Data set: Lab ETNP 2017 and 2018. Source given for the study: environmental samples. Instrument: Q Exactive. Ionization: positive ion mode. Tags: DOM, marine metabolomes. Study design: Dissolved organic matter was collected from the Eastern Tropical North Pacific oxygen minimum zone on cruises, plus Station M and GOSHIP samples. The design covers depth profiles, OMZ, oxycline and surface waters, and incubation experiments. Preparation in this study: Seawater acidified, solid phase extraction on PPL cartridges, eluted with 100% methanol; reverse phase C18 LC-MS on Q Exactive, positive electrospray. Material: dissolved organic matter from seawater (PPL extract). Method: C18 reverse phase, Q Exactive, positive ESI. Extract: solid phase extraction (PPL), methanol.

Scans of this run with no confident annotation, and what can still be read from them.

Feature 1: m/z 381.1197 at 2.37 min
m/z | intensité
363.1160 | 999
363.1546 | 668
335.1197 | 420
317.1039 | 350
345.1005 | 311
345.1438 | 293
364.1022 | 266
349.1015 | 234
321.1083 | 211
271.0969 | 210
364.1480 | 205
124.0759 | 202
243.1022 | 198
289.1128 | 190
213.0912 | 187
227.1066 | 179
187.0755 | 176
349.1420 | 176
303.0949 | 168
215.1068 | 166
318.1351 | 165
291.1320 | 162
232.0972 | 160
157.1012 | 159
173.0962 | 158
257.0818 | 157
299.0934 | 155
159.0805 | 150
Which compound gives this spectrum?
Losses from the precursor: HCl to 345.1438, CH2O2 + H2O to 317.1039. Fragments with one fitting formula: 157.1012 C12H13+, 124.0759 C7H10NO+.

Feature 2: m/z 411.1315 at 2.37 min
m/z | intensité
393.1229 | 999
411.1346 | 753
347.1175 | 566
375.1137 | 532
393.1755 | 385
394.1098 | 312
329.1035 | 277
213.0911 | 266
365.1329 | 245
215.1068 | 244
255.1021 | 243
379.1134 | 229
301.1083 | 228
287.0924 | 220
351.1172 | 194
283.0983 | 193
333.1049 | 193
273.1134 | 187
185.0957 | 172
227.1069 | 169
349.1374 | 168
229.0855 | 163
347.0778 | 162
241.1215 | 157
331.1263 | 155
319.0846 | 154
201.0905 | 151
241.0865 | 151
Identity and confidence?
No annotation.

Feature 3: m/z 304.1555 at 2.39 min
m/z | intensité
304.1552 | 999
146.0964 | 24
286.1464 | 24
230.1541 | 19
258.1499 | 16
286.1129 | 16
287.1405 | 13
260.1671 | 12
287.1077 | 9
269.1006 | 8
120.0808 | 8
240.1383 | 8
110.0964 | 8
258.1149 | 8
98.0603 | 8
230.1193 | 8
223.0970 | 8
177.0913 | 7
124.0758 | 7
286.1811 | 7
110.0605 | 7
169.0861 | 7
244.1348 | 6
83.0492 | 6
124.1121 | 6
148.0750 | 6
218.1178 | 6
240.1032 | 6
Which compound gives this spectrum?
Losses from the precursor: CH2O2 to 258.1499, C2H4O2 to 244.1348, C2H2O3 to 230.1541. Fragments with one fitting formula: 169.0861 C9H13O3+, 146.0964 C10H12N+, 124.1121 C8H14N+, 124.0758 C7H10NO+, 120.0808 C8H10N+, 110.0964 C7H12N+, 110.0605 C6H8NO+, 98.0603 C5H8NO+, 83.0492 C5H7O+.

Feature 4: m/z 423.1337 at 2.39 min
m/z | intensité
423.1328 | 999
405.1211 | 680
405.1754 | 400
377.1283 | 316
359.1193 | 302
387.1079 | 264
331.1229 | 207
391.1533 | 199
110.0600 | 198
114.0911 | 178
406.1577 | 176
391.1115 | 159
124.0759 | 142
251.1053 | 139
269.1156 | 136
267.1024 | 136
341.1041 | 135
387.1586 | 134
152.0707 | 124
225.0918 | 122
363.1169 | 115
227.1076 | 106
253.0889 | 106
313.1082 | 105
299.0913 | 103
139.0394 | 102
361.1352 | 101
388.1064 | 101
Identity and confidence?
Ion formula probably C23H20FN2O5+. A better scan would help confirm this.

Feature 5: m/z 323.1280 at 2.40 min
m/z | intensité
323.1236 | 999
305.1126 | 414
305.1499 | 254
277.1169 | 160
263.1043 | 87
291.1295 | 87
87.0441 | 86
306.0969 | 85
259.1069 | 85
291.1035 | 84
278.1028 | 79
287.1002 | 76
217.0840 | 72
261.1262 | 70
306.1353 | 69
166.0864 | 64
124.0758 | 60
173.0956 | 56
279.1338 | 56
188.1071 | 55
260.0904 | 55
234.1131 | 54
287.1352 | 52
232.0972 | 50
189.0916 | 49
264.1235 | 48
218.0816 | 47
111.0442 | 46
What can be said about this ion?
Fragments with one fitting formula: 166.0864 C9H12NO2+, 124.0758 C7H10NO+, 111.0442 C6H7O2+, 87.0441 C4H7O2+.

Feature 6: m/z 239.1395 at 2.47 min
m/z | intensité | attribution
239.1390 | 999 | C12H19N2O3+ precursor
153.0657 | 126 | C7H9N2O2+
221.1293 | 68 | C12H17N2O2+
124.1120 | 59 | C8H14N+
222.0579 | 35 | 
195.1124 | 32 | C10H15N2O2+
177.1024 | 32 | C10H13N2O+
179.1182 | 30 | C10H15N2O+
222.1121 | 28 | C12H16NO3+
194.1172 | 27 | C11H16NO2+
203.1190 | 27 | 
176.1066 | 21 | C11H14NO+
193.1345 | 19 | C11H17N2O+
122.0963 | 17 | C8H12N+
150.0912 | 15 | C9H12NO+
111.0552 | 15 | C5H7N2O+
89.0597 | 13 | 
138.0912 | 13 | C8H12NO+
178.1225 | 12 | C11H16NO+
197.0919 | 12 | C9H13N2O3+
204.1016 | 11 | C12H14NO2+
123.0801 | 11 | C8H11O+
144.0802 | 10 | C10H10N+
221.0947 | 10 | 
109.0645 | 10 | C7H9O+
96.0807 | 10 | C6H10N+
133.1011 | 10 | C10H13+
107.0854 | 10 | C8H11+
Which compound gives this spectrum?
Likely formula C12H18N2O3 ([M+H]+, ion C12H19N2O3+). (p = 0.77)

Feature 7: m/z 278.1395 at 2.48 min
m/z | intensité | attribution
278.1395 | 999 | C15H20NO4+ precursor
260.1267 | 54 | 
163.0868 | 43 | 
171.1168 | 39 | C13H15+
232.1333 | 38 | C14H18NO2+
218.1169 | 34 | C13H16NO2+
260.0895 | 27 | 
246.1117 | 25 | C14H16NO3+
260.1646 | 24 | 
261.1238 | 21 | 
190.0861 | 19 | C11H12NO2+
234.1490 | 19 | C14H20NO2+
160.1116 | 19 | C11H14N+
232.0968 | 16 | C13H14NO3+
204.1021 | 15 | C12H14NO2+
233.1652 | 14 | 
190.1233 | 14 | C12H16NO+
233.1283 | 13 | 
202.1227 | 12 | C13H16NO+
188.1071 | 12 | C12H14NO+
204.1389 | 10 | C13H18NO+
261.1603 | 10 | 
174.1276 | 10 | C12H16N+
192.1009 | 10 | C11H14NO2+
250.1081 | 10 | C13H16NO4+
136.0756 | 9 | C8H10NO+
216.1377 | 9 | C14H18NO+
214.1236 | 9 | C14H16NO+
Which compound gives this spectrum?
Likely formula C15H19NO4 ([M+H]+, ion C15H20NO4+). (p = 0.78)

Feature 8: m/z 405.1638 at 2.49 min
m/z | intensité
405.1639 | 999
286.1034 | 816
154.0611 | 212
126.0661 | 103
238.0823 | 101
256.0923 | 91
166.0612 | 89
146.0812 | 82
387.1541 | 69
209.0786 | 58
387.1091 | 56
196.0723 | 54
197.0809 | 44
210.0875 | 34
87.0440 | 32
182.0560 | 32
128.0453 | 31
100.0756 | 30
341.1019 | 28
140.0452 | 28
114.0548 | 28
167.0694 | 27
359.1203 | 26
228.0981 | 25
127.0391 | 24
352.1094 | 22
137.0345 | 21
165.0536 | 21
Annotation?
Fragments with one fitting formula: 154.0611 C6H8N3O2+, 146.0812 C6H12NO3+, 126.0661 C5H8N3O+.

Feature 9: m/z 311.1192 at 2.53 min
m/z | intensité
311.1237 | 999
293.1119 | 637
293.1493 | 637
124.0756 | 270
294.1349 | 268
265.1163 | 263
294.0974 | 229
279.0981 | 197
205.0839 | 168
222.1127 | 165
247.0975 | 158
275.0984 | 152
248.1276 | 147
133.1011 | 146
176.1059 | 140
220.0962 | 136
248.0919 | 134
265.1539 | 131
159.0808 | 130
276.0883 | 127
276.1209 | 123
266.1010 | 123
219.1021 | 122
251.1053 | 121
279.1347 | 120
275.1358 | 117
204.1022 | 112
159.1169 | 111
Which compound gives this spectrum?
Losses from the precursor: 2 H2O to 275.0984. Fragments with one fitting formula: 159.1169 C12H15+, 133.1011 C10H13+.

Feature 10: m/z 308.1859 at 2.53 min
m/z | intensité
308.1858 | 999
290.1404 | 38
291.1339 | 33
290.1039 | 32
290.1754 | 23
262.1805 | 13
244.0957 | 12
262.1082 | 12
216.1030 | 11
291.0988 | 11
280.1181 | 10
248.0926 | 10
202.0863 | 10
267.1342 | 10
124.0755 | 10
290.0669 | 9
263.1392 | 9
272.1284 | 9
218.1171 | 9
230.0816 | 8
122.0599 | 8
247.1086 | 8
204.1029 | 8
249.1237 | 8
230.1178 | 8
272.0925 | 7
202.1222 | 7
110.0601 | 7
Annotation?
Ion formula probably C17H26NO4+.

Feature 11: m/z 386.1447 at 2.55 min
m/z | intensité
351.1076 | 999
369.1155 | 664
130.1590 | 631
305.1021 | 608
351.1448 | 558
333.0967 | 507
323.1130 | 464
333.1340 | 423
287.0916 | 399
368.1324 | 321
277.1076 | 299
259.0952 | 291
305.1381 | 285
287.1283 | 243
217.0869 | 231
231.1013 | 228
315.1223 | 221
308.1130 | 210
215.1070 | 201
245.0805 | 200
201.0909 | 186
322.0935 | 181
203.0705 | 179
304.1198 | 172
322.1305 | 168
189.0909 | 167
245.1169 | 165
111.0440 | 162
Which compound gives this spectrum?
Losses from the precursor: H2O + NH3 to 351.1076. Fragments with one fitting formula: 130.1590 C8H20N+, 111.0440 C6H7O2+.

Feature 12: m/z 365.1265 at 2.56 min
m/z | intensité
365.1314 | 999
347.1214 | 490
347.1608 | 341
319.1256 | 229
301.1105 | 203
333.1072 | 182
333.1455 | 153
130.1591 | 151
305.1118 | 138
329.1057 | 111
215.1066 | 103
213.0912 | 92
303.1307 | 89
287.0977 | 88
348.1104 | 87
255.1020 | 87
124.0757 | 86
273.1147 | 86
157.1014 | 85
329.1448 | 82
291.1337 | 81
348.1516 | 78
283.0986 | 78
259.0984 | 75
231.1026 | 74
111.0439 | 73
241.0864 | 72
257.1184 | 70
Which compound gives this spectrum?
Losses from the precursor: 2 H2O to 329.1057, CH2O2 + H2O to 301.1105. Fragments with one fitting formula: 157.1014 C12H13+, 130.1591 C8H20N+, 124.0757 C7H10NO+, 111.0439 C6H7O2+.

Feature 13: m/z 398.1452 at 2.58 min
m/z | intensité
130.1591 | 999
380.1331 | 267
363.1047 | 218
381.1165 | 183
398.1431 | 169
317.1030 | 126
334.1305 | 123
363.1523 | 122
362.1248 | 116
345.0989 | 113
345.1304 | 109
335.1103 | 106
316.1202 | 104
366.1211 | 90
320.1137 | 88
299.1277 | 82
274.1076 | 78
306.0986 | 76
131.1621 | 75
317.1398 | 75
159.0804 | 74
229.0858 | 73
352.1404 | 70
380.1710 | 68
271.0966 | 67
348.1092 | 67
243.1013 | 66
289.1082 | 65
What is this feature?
Ion formula C18H24NO9+; adduct and structure open.

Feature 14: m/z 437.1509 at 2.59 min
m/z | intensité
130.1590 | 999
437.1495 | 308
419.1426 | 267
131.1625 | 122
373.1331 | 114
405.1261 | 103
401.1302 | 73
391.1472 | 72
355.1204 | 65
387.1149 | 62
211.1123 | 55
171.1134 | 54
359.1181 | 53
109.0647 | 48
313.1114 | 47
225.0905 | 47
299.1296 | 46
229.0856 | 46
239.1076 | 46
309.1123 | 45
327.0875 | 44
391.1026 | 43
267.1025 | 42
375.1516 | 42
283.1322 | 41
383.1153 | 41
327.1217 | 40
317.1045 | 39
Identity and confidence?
Fragments with one fitting formula: 171.1134 C8H15N2O2+, 130.1590 C8H20N+. Ranked ion formulas (unconfirmed): C19H26ClN6O2S+, score 0.08.

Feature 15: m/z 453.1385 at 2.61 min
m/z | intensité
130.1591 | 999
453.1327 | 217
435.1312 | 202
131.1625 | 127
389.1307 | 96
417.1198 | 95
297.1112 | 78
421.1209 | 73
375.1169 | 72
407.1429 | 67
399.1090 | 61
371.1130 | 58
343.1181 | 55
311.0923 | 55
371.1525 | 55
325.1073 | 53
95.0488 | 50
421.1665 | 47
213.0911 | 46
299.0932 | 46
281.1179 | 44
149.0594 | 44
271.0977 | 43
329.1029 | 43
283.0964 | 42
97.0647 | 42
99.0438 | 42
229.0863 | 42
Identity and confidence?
Fragments with one fitting formula: 130.1591 C8H20N+, 95.0488 C6H7O+.

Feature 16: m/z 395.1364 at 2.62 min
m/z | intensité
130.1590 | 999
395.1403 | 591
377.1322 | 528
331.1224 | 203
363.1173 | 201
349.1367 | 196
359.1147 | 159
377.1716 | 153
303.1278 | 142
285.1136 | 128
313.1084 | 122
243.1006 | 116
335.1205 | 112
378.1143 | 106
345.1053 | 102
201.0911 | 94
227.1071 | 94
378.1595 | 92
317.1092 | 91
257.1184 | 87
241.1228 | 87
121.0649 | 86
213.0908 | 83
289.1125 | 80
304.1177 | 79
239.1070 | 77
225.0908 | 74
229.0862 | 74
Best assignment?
Losses from the precursor: 2 H2O to 359.1147. Fragments with one fitting formula: 130.1590 C8H20N+, 121.0649 C8H9O+.

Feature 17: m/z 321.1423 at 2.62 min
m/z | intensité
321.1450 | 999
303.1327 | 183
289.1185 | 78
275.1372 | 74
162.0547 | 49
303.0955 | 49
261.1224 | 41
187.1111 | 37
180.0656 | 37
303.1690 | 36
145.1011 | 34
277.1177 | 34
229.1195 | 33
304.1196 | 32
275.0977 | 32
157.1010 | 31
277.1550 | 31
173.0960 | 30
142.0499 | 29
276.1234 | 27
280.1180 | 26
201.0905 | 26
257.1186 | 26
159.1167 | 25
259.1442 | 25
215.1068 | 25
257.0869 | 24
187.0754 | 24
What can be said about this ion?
Losses from the precursor: H2O to 303.1327, CH2O2 to 275.1372, C2H4O2 to 261.1224. Fragments with one fitting formula: 157.1010 C12H13+, 142.0499 C6H8NO3+.

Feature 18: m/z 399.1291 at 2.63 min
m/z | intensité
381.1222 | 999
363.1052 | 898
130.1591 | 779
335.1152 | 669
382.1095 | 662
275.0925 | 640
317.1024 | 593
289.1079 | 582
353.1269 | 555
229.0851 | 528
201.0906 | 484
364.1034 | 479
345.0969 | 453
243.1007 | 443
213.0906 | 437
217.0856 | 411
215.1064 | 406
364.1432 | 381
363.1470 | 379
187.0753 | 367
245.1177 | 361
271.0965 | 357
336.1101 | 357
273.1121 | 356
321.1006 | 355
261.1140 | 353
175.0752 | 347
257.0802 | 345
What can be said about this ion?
Probably not a sample metabolite as such: calcium adduct ion, CaC15H28O8Na+. (p = 0.84)

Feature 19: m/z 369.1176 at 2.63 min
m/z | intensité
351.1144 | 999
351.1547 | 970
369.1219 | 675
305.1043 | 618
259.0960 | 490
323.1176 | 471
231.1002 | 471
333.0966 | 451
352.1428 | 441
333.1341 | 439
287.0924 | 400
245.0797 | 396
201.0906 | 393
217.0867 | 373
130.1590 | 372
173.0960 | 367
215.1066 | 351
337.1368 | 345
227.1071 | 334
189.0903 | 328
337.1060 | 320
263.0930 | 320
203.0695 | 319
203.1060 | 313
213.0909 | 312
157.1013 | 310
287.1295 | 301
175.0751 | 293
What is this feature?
Losses from the precursor: 2 H2O to 333.0966. Fragments with one fitting formula: 157.1013 C12H13+, 130.1590 C8H20N+.
